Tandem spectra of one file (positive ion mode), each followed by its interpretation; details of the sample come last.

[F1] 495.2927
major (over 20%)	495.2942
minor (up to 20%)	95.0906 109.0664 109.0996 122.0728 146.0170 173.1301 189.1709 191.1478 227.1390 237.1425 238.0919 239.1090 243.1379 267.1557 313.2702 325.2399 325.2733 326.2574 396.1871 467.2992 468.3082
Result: Tentative composition C26H40N4NaO4+. Another ion of the same compound would help confirm this. It comes off at 5.9 min.

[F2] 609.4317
major (over 20%)	183.1500 [C10H19N2O+] 201.1598 [C10H21N2O2+] 211.1458 324.2253 [C12H30N5O5+] 409.2817 [C21H37N4O4+]
minor (up to 20%)	102.0892 123.1184 138.1191 184.1551 197.1275 [C8H15N5O+•] 202.1629 212.1455 308.2121 [C20H26N3+] 309.2285 310.2164 [C21H28NO+] 311.2148 323.2415 [C12H31N6O4+] 325.2362 333.2043 378.2983 410.2813 607.3510
Result: C31H57N6O6+; most likely C31H56N6O6 as [M+H]+. No structure assigned. Estimated probability 0.80. It comes off at 5.9 min.
Ranked candidates for C31H56N6O6 [M+H]+: CCC(C)C(NC(=O)C1CCCN1)C(=O)NC(CC(C)C)C(=O)NC(C)(C)C(=O)N1CCCC1C(=O)NC(CO)C(C)C 0.12; other 0.88

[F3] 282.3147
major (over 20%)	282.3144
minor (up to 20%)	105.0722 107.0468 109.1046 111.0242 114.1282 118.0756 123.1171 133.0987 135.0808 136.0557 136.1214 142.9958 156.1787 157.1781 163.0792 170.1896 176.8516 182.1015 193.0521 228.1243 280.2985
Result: Ion formula C19H40N+; adduct and structure open. This scan alone may not settle the call. It comes off at 5.9 min.

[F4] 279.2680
major (over 20%)	95.0871 109.1022 [C8H13+] 123.1170 [C9H15+] 135.1179 [C10H15+] 137.1315 149.1328 [C11H17+] 224.1270
minor (up to 20%)	96.0866 97.1039 107.0877 111.1160 121.1007 [C9H13+] 124.1195 151.1328 163.1482 [C12H19+] 165.1596 166.1685 177.1660 205.2012 209.1878 225.1370 261.2578 [C19H33+ (H2O lost)]
Result: C19H35O+; most likely C19H34O as [M+H]+. No structure assigned. Estimated probability 0.89. It comes off at 6.0 min.
Ranked candidates for C19H34O [M+H]+: C=C1CCC2C(C)(C)CCCC2(C)C1CCC(C)CO 0.07; 2,6,10,14-tetramethylpentadeca-5,9,13-trien-1-ol, CC(C)=CCCC(C)=CCCC(C)=CCCC(C)CO 0.03; other 0.90

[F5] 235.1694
major (over 20%)	179.1071 [C11H15O2+ (C4H8 lost)] 235.1702 [precursor]
minor (up to 20%)	95.0520 123.0459 163.0787 180.1093 219.1375 [C14H19O2+ (CH4 lost)]
Result: C15H23O2+; most likely C15H22O2 as [M+H]+. No structure assigned. This scan alone may not settle the call. Estimated probability 0.87. It comes off at 6.0 min.
Ranked candidates for C15H22O2 [M+H]+: CCc1ccc(C(=O)OC(CC)C(C)C)cc1 0.15; other 0.85

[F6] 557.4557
major (over 20%)	557.4565 [precursor]
minor (up to 20%)	95.0880 105.0704 [C8H9+] 109.1033 119.0878 121.1017 [C9H13+] 133.1016 [C10H13+] 135.1180 [C10H15+] 147.1184 159.1177 [C12H15+] 161.1317 173.1339 175.1477 [C13H19+] 187.1471 189.1621 215.1795 [C16H23+] 305.2480 [C20H33O2+] 317.2454 331.2646 [C22H35O2+] 401.3408 [C27H45O2+] 473.3589 539.4424
Result: Tentative composition C36H61O4+. Estimated probability 0.74. It comes off at 6.1 min.

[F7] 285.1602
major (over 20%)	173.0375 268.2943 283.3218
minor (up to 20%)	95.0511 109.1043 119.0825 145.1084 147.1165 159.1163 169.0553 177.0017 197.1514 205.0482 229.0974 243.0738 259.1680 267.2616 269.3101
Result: Ion formula C15H26O3P+; adduct and structure open. This scan alone may not settle the call. It comes off at 6.1 min.

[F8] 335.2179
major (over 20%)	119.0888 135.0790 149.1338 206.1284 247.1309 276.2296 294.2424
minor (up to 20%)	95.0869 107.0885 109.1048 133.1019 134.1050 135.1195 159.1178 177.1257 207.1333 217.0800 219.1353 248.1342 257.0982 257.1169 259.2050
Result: Tentative composition C18H32NaO4+. This scan alone may not settle the call. It comes off at 6.1 min.

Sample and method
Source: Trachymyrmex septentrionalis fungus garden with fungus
Acquired on: maXis
Run details: method: C18 reverse phase, ESI positive, maXis Q-TOF; extract: dichloromethane-methanol 2:1; strain: JKS1884; material: fungus garden
Data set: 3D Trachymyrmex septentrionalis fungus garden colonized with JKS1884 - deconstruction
